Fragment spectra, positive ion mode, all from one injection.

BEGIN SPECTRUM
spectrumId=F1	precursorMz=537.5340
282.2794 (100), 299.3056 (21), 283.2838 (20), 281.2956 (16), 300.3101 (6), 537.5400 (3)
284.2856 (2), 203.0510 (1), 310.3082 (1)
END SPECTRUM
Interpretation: Tentatively N-[2-(hexadecanoylamino)ethyl]hexadecanamide, CCCCCCCCCCCCCCCC(=O)NCCNC(=O)CCCCCCCCCCCCCCC or a related isomer (C34H68N2O2, [M+H]+). Likely class: Fatty Acyls. (p = 0.68). Retention time: 12.0 min.
Fragment ions: 281.2956 C18H37N2+; 282.2794 C18H36NO+; 299.3056 C18H39N2O+; 537.5400 C34H69N2O2+ (precursor)
Candidates for C34H68N2O2 [M+H]+, with the chance of each: N-[2-(hexadecanoylamino)ethyl]hexadecanamide, CCCCCCCCCCCCCCCC(=O)NCCNC(=O)CCCCCCCCCCCCCCC 0.68; other 0.32

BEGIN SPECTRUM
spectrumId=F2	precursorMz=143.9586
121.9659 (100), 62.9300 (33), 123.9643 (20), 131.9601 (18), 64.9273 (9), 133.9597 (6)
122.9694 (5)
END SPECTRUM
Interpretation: Reads as inorganic or metal-containing ion. (p = 0.80). Retention time: 12.2 min.

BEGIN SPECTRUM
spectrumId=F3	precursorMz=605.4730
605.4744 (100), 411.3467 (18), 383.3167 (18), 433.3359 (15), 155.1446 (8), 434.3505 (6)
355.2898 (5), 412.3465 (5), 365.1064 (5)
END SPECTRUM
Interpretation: The ion is C35H66NaO6+. This scan alone may not settle the call. Retention time: 12.3 min.

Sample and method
Source given for the study: food metagenome
MS platform: maXis
Extract: ethanol-water (9:1)
Food category: beverage_nonalcoholic
Material: beverage
Setting: liquid
Method: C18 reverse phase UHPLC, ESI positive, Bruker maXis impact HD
Dataset: GFOP - Food - Beverage - Data set 1
Repository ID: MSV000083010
